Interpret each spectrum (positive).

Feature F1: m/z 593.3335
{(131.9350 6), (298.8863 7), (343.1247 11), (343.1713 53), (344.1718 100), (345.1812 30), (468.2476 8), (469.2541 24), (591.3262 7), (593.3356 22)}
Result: Likely formula C33H44N4O6 ([M+H]+, ion C33H45N4O6+). Class: Tetrapyrroles and derivatives. It comes off at 2.9 min.
Assigned peaks: m/z 343.1713 C24H23O2+; m/z 344.1718 C19H24N2O4+•; m/z 345.1812 C19H25N2O4+; m/z 468.2476 C26H34N3O5+; m/z 593.3356 precursor
Chance of each structure for C33H44N4O6 [M+H]+: CCC1=C(C)C(Cc2[nH]c(C=C3N=C(CC4NC(=O)C(C)C4CC)C(C)=C3CCC(=O)O)c(CCC(=O)O)c2C)NC1=O (in silico) (16%); not listed (84%)

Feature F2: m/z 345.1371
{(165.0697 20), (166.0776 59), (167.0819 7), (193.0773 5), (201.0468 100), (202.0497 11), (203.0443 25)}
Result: Likely De(carboxymethoxy) cetirizine acetic acid, O=C(O)CN1CCN(C(c2ccccc2)c2ccc(Cl)cc2)CC1 (C19H21ClN2O2, [M+H]+). Class: Benzene and substituted derivatives. It comes off at 3.6 min.
Assigned peaks: m/z 165.0697 C13H9+; m/z 166.0776 C13H10+•; m/z 193.0773 C12H14Cl+; m/z 201.0468 C13H10Cl+
Chance of each structure for C19H21ClN2O2 [M+H]+: De(carboxymethoxy) cetirizine acetic acid, O=C(O)CN1CCN(C(c2ccccc2)c2ccc(Cl)cc2)CC1 (78%); not listed (22%)

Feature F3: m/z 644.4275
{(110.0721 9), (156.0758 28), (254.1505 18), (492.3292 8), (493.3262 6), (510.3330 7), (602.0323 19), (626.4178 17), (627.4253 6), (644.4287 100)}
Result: Best ion formula, uncertain: C36H58N3O7+. It comes off at 3.6 min.
Assigned peaks: m/z 110.0721 C5H8N3+; m/z 254.1505 C12H20N3O3+; m/z 492.3292 C28H46NO6+; m/z 493.3262 C27H45N2O6+; m/z 510.3330 C30H44N3O4+; m/z 626.4178 C36H56N3O6+ (H2O lost); m/z 627.4253 C36H57N3O6+•; m/z 644.4287 precursor

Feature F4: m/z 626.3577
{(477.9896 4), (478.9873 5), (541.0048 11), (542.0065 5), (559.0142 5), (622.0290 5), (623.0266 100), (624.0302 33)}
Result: Composition C32H52NO11+; not identified further. Much of the strong signal is not assigned to this ion. It comes off at 4.0 min.

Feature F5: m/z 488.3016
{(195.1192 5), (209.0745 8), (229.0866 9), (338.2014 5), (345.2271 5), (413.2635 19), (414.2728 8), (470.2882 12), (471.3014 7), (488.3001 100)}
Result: Best ion formula, uncertain: C26H43NNaO6+. It comes off at 4.0 min.

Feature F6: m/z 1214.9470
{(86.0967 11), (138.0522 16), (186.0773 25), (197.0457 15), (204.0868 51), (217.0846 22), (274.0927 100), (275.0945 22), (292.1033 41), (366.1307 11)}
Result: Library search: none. Formula: undetermined. Low-mass fragments fit 86.0967 C5H12N+. It comes off at 4.2 min.

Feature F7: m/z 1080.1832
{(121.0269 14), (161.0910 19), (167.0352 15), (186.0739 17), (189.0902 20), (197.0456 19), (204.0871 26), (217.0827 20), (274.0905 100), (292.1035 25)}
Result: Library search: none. Formula: undetermined. It comes off at 4.2 min.

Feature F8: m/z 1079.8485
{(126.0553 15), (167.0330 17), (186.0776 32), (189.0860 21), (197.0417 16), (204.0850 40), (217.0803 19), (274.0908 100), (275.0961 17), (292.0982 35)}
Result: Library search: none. Formula: undetermined. Low-mass fragments fit 126.0553 C6H8NO2+. It comes off at 4.2 min.

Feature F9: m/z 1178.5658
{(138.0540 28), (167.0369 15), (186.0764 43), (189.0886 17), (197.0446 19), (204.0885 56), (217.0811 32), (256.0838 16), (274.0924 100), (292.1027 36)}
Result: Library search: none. Formula: undetermined. It comes off at 4.2 min.

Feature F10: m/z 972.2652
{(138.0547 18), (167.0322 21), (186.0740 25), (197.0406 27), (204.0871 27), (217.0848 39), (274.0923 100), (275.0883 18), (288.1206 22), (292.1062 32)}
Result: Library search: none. Formula: undetermined. It comes off at 4.2 min.

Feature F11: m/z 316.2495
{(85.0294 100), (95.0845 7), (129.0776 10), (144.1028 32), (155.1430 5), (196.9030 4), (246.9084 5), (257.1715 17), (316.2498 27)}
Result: Composition C17H34NO4+; not identified further. Class: Fatty Acyls. A better scan would help confirm this. It comes off at 4.3 min.
Assigned peaks: m/z 85.0294 C4H5O2+; m/z 144.1028 C7H14NO2+; m/z 155.1430 C10H19O+; m/z 316.2498 precursor

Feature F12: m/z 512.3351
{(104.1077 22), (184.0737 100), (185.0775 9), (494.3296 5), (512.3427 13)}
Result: Tentatively the lipid LPC 16:0;O (C24H50NO8P, [M+H]+). A better scan would help confirm this. It comes off at 4.4 min.
Assigned peaks: m/z 104.1077 C5H14NO+; m/z 184.0737 C5H15NO4P+

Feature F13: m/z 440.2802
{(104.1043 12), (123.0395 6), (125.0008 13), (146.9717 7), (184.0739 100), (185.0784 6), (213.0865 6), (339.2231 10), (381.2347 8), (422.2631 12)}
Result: Likely the lipid LPC 12:0 (C20H42NO7P, [M+H]+). A better scan would help confirm this. It comes off at 4.8 min.
Assigned peaks: m/z 125.0008 C2H6O4P+; m/z 184.0739 C5H15NO4P+

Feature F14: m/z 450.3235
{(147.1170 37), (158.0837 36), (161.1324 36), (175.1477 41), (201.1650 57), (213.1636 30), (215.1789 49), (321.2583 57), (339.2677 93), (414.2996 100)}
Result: Tentatively Glycoursodeoxycholic acid, CC(CCC(=O)NCC(=O)O)C1CCC2C3C(O)CC4CC(O)CCC4(C)C3CCC12C (C26H43NO5, [M+H]+). Class: Steroids and steroid derivatives. It comes off at 4.9 min.
Assigned peaks: m/z 147.1170 C11H15+; m/z 161.1324 C12H17+; m/z 175.1477 C13H19+; m/z 201.1650 C15H21+; m/z 213.1636 C16H21+; m/z 215.1789 C16H23+; m/z 321.2583 C24H33+; m/z 339.2677 C24H35O+; m/z 414.2996 C26H40NO3+ (2 H2O lost)
Chance of each structure for C26H43NO5 [M+H]+: Glycoursodeoxycholic acid, CC(CCC(=O)NCC(=O)O)C1CCC2C3C(O)CC4CC(O)CCC4(C)C3CCC12C (67%); glycodeoxycholic acid, CC(CCC(=O)NCC(=O)O)C1CCC2C3CCC4CC(O)CCC4(C)C3CC(O)C12C (3%); not listed (30%)

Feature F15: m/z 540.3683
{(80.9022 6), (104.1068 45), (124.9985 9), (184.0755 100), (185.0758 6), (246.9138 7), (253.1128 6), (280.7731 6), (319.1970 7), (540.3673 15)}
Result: Composition C26H55NO8P+; not identified further. A better scan would help confirm this. It comes off at 5.2 min.
Assigned peaks: m/z 104.1068 C5H14NO+; m/z 184.0755 C12H10NO+; m/z 540.3673 precursor

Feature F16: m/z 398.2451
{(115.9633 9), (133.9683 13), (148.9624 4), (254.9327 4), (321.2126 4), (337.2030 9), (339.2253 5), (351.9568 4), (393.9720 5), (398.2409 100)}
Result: Best ion formula, uncertain: C21H33N3NaO3+. Another ion of the same compound would help confirm this. It comes off at 5.3 min.

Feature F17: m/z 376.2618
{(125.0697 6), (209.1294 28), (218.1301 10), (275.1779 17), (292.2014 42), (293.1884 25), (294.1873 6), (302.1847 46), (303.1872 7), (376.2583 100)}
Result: Tentatively CC(C)(C)C(=O)Nc1cc(NC(=O)C(C)(C)C)cc(NC(=O)C(C)(C)C)c1 or a related isomer (C21H33N3O3, [M+H]+). Class: Benzene and substituted derivatives. It comes off at 5.3 min.
Assigned peaks: m/z 209.1294 C11H17N2O2+; m/z 292.2014 C16H26N3O2+ (C5H8O lost); m/z 302.1847 C17H24N3O2+ (C4H10O lost); m/z 376.2583 precursor
Chance of each structure for C21H33N3O3 [M+H]+: CC(C)(C)C(=O)Nc1cc(NC(=O)C(C)(C)C)cc(NC(=O)C(C)(C)C)c1 (40%); not listed (60%)

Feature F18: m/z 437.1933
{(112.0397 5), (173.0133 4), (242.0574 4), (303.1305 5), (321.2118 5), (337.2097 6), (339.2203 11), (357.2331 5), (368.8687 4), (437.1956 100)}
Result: Best ion formula, uncertain: C24H30NaO6+. A better scan would help confirm this. It comes off at 5.6 min.

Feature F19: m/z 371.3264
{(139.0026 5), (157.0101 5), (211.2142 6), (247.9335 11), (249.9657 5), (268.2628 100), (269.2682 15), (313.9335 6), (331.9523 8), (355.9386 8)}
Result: Best ion formula, uncertain: C21H43N2O3+. A better scan would help confirm this. It comes off at 5.7 min.
Assigned peaks: m/z 268.2628 C17H34NO+

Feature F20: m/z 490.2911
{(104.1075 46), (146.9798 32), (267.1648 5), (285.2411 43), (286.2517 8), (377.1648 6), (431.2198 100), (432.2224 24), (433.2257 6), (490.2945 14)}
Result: Tentatively the lipid LPC 14:0 (C22H46NO7P, [M+Na]+). It comes off at 5.8 min.

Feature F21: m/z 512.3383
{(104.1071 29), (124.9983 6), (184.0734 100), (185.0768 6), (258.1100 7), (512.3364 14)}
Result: Tentatively the lipid LPC 16:0;O (C24H50NO8P, [M+H]+). It comes off at 6.0 min.
Assigned peaks: m/z 104.1071 C5H14NO+; m/z 184.0734 C5H15NO4P+; m/z 258.1100 C8H21NO6P+; m/z 512.3364 precursor

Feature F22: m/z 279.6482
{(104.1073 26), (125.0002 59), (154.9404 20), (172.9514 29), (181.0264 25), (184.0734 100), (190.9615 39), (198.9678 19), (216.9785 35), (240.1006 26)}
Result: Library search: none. Formula: undetermined. It comes off at 6.4 min.

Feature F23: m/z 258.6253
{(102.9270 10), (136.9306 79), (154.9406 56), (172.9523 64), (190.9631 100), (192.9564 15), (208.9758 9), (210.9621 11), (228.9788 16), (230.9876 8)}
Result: Reads as inorganic or metal-containing ion. It comes off at 6.5 min.

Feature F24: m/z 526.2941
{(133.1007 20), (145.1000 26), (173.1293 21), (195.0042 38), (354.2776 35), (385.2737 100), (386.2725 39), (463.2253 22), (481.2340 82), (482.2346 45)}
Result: Best ion formula, uncertain: C27H45NO7P+. Class: Glycerophospholipids. It comes off at 6.6 min.
Assigned peaks: m/z 133.1007 C10H13+; m/z 195.0042 C5H8O6P+; m/z 385.2737 C25H37O3+; m/z 463.2253 C25H36O6P+ (C2H9NO lost); m/z 481.2340 C25H38O7P+ (C2H7N lost)

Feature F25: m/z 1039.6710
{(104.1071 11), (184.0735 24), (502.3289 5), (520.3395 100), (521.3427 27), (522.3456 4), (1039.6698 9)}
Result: Best ion formula, uncertain: C52H101N2O14P2+. Much of the strong signal is not assigned to this ion. It comes off at 6.6 min.

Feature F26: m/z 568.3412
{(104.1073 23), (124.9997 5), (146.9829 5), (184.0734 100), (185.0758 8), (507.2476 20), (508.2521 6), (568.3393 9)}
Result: Tentatively the lipid LPC 22:6 (C30H50NO7P, [M+H]+). It comes off at 6.6 min.
Assigned peaks: m/z 104.1073 C5H14NO+; m/z 124.9997 C2H6O4P+; m/z 184.0734 C5H15NO4P+; m/z 568.3393 precursor

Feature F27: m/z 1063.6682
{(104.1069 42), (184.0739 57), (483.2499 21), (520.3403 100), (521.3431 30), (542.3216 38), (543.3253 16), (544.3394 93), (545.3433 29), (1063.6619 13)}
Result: Best ion formula, uncertain: C52H100N2NaO14P2+. The selected precursor is its M+2 isotope peak. It comes off at 6.7 min.

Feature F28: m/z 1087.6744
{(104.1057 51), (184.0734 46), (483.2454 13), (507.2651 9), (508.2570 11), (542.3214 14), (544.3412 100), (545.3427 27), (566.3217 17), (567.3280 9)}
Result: Composition C56H101N2O14P2+; not identified further. Much of the strong signal is not assigned to this ion. It comes off at 6.7 min.

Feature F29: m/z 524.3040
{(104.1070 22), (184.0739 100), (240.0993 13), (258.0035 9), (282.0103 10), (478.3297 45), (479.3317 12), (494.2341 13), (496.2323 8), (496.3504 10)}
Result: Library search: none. Formula: undetermined. Low-mass fragments fit 104.1070 C5H14NO+. It comes off at 7.0 min.

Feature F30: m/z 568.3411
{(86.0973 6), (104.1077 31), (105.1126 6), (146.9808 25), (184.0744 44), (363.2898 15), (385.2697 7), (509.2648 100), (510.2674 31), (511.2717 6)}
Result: Likely formula C28H52NO7P ([M+Na]+, ion C28H52NNaO7P+). Class: Glycerophospholipids. It comes off at 7.1 min.
Assigned peaks: m/z 86.0973 C5H12N+; m/z 104.1077 C5H14NO+; m/z 363.2898 C23H39O3+; m/z 509.2648 C25H43NaO7P+ (C3H9N lost)

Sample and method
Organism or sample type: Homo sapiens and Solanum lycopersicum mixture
MS platform: maXis
Study design: Benchmark dataset of defined mixtures of four extracts (NIST human serum, two human fecal samples, tomato seedling) at different ratios, run in triplicate. Three chromatographic conditions were run on a qTOF to test ordination methods.
This injection: extract: 70/30 methanol/water, SPE Oasis HLB; material: mixture of human serum (NIST SRM 1950), human fecal extracts and tomato seedling extract; serum percent: 100
Title: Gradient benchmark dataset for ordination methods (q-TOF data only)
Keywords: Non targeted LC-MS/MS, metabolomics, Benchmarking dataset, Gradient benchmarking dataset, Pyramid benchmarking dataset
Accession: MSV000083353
